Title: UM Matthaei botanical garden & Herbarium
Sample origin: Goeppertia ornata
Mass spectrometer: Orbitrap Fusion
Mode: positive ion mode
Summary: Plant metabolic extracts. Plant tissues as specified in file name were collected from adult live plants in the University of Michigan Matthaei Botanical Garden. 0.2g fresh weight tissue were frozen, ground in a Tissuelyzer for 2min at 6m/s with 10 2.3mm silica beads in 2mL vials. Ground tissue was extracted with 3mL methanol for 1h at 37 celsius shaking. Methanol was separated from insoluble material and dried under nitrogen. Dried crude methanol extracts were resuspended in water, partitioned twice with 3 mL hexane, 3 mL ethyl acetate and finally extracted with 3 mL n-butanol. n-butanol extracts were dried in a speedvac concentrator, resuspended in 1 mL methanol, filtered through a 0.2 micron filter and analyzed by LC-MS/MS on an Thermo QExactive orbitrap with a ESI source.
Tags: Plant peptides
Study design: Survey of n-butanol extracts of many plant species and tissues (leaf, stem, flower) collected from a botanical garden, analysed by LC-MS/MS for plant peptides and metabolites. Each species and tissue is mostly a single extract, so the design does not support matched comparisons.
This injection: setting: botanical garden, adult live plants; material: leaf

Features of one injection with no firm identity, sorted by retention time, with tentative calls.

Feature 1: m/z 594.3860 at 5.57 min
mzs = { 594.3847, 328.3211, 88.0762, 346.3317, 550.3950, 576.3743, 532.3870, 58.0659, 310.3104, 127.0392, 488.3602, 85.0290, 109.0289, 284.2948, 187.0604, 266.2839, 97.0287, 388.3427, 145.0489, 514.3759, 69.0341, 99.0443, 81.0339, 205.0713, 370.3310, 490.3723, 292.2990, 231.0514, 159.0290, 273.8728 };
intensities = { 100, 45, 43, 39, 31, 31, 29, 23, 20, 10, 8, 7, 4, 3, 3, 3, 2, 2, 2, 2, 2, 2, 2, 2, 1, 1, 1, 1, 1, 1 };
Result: Candidate ion formulas, none certain: C29H56NO11+, score 0.84; C30H60NO6S2+, score 0.11. Top candidate: [M+H]+ of C29H55NO11. If C29H56NO11+: assigned ions: 576.3743 C29H54NO10+, 550.3950 C28H56NO9+, 532.3870 C28H54NO8+, 488.3602 C26H50NO7+, 388.3427 C22H46NO4+, 346.3317 C20H44NO3+, 328.3211 C20H42NO2+, 310.3104 C20H40NO+, 284.2948 C18H38NO+, 266.2839 C18H36N+, 187.0604 C8H11O5+, 145.0489 C6H9O4+, 127.0392 C6H7O3+, 109.0289 C6H5O2+, 97.0287 C5H5O2+, 88.0762 C4H10NO+, 85.0290 C4H5O2+, 58.0659 C3H8N+. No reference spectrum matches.

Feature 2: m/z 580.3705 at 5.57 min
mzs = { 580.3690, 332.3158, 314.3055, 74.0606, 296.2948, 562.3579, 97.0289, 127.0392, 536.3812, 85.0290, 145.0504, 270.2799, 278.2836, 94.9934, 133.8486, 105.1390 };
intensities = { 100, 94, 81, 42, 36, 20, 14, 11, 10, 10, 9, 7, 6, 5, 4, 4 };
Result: Mass differences fit CO2 to 536.3812. Candidate ion formulas, none certain: C28H54NO11+, score 0.64. Top candidate: [M+H]+ of C28H53NO11. If C28H54NO11+: main product ions: 562.3579 C28H52NO10+, 536.3812 C27H54NO9+, 332.3158 C19H42NO3+, 314.3055 C19H40NO2+, 296.2948 C19H38NO+, 270.2799 C17H36NO+, 145.0504 C6H9O4+, 127.0392 C6H7O3+, 97.0289 C5H5O2+, 85.0290 C4H5O2+, 74.0606 C3H8NO+. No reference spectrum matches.

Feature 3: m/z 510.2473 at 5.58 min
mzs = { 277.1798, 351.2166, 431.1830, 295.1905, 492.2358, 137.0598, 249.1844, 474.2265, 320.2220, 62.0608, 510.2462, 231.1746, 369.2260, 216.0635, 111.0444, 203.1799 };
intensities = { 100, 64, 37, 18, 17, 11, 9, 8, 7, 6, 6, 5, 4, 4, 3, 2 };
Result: Candidate ion formulas, none certain: C27H37NNaO7+, score 0.53. Top candidate: [M+Na]+ of C27H37NO7. If C27H37NNaO7+: main product ions: 492.2358 C27H35NNaO6+, 351.2166 C20H31O5+, 320.2220 C19H30NO3+, 295.1905 C17H27O4+, 277.1798 C17H25O3+, 249.1844 C16H25O2+, 231.1746 C16H23O+, 216.0635 C10H11NNaO3+, 137.0598 C8H9O2+, 62.0608 C2H8NO+. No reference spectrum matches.

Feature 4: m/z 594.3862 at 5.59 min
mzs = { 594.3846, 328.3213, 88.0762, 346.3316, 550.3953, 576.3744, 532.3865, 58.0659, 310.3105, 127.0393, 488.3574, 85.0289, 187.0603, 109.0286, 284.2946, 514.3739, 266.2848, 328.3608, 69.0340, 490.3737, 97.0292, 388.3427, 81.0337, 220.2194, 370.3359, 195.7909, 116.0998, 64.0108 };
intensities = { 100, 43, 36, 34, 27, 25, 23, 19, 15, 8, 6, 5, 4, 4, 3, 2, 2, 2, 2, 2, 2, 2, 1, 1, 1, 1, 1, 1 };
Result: Candidate ion formulas, none certain: C29H56NO11+, score 0.59. Top candidate: [M+H]+ of C29H55NO11. If C29H56NO11+: main product ions: 576.3744 C29H54NO10+, 550.3953 C28H56NO9+, 532.3865 C28H54NO8+, 514.3739 C28H52NO7+, 490.3737 C26H52NO7+, 488.3574 C26H50NO7+, 388.3427 C22H46NO4+, 346.3316 C20H44NO3+, 328.3213 C20H42NO2+, 310.3105 C20H40NO+, 284.2946 C18H38NO+, 266.2848 C18H36N+, 187.0603 C8H11O5+, 127.0393 C6H7O3+, 109.0286 C6H5O2+, 97.0292 C5H5O2+, 88.0762 C4H10NO+, 85.0289 C4H5O2+, 69.0340 C4H5O+, 58.0659 C3H8N+. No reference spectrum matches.

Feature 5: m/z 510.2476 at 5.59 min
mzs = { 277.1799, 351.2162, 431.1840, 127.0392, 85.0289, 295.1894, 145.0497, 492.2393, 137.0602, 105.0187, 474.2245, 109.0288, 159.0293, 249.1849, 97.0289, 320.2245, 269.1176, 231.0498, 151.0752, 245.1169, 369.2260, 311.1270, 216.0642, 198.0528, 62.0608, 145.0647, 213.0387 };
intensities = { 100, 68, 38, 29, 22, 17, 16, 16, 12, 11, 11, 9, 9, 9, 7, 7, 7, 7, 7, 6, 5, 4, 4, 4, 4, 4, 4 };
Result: Fragments with one fitting formula: 159.0293 C6H7O5+, 145.0497 C6H9O4+, 137.0602 C8H9O2+, 127.0392 C6H7O3+, 109.0288 C6H5O2+, 105.0187 C3H5O4+, 97.0289 C5H5O2+, 85.0289 C4H5O2+. No formula scored well. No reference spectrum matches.

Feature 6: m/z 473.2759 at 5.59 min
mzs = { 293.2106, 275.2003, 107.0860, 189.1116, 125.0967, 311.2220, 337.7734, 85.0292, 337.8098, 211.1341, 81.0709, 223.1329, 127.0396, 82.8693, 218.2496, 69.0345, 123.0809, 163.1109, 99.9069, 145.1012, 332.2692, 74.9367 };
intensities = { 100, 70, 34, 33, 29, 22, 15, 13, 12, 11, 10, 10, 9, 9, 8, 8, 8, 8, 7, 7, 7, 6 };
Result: Fragments with one fitting formula: 145.1012 C11H13+, 127.0396 C6H7O3+, 125.0967 C8H13O+, 123.0809 C8H11O+, 107.0860 C8H11+. Candidate ion formulas, none certain: C25H37N4O5+, score 0.13. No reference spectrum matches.

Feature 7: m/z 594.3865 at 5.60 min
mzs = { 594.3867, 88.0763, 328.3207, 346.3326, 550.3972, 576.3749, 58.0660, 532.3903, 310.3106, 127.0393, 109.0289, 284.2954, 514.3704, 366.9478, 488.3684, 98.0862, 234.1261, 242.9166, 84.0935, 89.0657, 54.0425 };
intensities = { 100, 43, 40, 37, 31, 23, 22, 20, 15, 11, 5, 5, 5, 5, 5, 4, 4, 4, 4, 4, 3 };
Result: Mass differences fit CO2 to 550.3972. Fragments with one fitting formula: 127.0393 C6H7O3+, 109.0289 C6H5O2+, 88.0763 C4H10NO+. No formula scored well. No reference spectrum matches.

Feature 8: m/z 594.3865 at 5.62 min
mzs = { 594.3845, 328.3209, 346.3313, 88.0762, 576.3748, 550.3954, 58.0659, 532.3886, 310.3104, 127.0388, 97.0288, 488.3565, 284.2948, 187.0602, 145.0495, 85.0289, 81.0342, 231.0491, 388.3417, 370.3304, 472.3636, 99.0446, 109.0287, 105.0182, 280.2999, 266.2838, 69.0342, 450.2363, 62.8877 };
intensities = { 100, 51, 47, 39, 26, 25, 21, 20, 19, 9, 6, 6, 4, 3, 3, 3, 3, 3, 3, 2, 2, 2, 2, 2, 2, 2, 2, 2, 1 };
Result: Fragments with one fitting formula: 127.0388 C6H7O3+, 97.0288 C5H5O2+, 88.0762 C4H10NO+, 85.0289 C4H5O2+, 81.0342 C5H5O+. No formula scored well. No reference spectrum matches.

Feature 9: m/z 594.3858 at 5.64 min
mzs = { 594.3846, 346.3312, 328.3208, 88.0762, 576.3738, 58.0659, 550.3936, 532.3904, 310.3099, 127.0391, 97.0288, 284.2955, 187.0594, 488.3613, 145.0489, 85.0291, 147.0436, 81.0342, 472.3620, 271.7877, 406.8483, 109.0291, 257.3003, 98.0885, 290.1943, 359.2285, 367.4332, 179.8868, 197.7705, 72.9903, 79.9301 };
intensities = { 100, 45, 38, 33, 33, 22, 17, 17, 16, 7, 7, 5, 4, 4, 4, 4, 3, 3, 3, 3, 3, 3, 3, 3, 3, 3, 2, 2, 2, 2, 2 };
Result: Fragments with one fitting formula: 127.0391 C6H7O3+, 109.0291 C6H5O2+, 97.0288 C5H5O2+, 88.0762 C4H10NO+, 85.0291 C4H5O2+, 81.0342 C5H5O+. No formula scored well. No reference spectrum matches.

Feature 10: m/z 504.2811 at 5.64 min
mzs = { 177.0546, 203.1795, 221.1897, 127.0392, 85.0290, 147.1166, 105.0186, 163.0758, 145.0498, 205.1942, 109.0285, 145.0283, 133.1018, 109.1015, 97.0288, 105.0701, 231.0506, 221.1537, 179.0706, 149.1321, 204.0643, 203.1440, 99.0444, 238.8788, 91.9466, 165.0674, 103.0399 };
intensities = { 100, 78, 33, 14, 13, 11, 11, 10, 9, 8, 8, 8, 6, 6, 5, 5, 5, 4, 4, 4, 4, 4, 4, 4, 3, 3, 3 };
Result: Ion formula probably C24H42NO10+.
Fragment ions: 85.0290 C4H5O2+ | 97.0288 C5H5O2+ | 105.0186 C3H5O4+ | 105.0701 C8H9+ | 109.0285 C6H5O2+ | 109.1015 C8H13+ | 127.0392 C6H7O3+ | 133.1018 C10H13+ | 145.0283 C9H5O2+ | 145.0498 C6H9O4+ | 147.1166 C11H15+ | 149.1321 C11H17+ | 163.0758 C10H11O2+ | 177.0546 C10H9O3+ | 179.0706 C10H11O3+ | 203.1795 C15H23+ | 221.1537 C14H21O2+ | 221.1897 C15H25O+ | 231.0506 C9H11O7+

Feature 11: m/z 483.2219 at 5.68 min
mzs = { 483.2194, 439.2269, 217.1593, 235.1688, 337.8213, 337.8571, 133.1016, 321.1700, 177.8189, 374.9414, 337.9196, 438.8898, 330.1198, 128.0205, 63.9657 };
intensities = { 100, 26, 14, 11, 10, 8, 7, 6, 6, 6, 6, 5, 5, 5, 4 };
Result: Mass differences fit C6H10O5 to 321.1700. Fragments with one fitting formula: 133.1016 C10H13+. No formula scored well. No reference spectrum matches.

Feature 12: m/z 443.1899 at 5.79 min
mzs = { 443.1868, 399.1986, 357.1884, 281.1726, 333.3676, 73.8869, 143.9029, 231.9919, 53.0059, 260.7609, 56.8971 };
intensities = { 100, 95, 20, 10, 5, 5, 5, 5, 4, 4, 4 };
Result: Candidate ion formulas, none certain: C19H32NaO10+, score 0.13. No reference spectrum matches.

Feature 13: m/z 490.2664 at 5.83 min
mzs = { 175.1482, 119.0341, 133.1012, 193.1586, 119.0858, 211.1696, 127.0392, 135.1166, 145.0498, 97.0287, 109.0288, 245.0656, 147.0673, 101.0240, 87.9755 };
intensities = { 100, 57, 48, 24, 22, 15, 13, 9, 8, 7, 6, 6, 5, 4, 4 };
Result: Fragments with one fitting formula: 145.0498 C6H9O4+, 135.1166 C10H15+, 133.1012 C10H13+, 127.0392 C6H7O3+, 119.0858 C9H11+, 119.0341 C4H7O4+, 109.0288 C6H5O2+, 97.0287 C5H5O2+. Candidate ion formulas, none certain: C23H40NO10+, score 0.25. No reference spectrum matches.

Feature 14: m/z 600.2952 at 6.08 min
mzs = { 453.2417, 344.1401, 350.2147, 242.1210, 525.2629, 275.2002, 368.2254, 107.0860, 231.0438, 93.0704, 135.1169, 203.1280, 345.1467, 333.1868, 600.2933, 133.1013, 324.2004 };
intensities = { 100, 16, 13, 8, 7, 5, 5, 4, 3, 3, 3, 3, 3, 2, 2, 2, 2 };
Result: Ion C28H46N3O9S+, likely [M+H]+ of C28H45N3O9S; structure open. Another ion of the same compound would help confirm this.
Fragment ions: 242.1210 C12H20NO2S+ | 275.2002 C18H27O2+ | 344.1401 C15H24N2O5S+• | 350.2147 C20H32NO2S+ | 368.2254 C20H34NO3S+ | 453.2417 C23H37N2O5S+ | 525.2629 C26H41N2O7S+ (C2H5NO2 lost) | 600.2933 precursor

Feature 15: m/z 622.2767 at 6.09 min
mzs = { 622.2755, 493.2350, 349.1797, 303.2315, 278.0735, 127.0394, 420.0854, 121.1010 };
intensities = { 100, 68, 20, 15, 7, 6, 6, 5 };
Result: Ion C28H45N3NaO9S+, likely [M+Na]+ of C28H45N3O9S; structure open. A better scan would help confirm this.
Fragment ions: 121.1010 C9H13+ | 127.0394 C6H7O3+ | 303.2315 C20H31O2+ | 349.1797 C15H29N2O5S+ | 493.2350 C23H38N2NaO6S+ | 622.2755 precursor

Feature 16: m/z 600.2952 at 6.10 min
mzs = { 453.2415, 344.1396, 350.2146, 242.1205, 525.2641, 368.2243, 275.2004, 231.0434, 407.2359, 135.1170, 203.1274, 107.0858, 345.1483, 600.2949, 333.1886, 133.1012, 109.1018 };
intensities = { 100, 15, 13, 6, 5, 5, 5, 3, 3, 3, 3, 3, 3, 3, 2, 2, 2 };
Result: Ion C28H46N3O9S+, likely [M+H]+ of C28H45N3O9S; structure open. Another ion of the same compound would help confirm this.
Fragment ions: 242.1205 C12H20NO2S+ | 275.2004 C18H27O2+ | 344.1396 C15H24N2O5S+• | 350.2146 C20H32NO2S+ | 453.2415 C23H37N2O5S+ | 525.2641 C26H41N2O7S+ (C2H5NO2 lost) | 600.2949 precursor
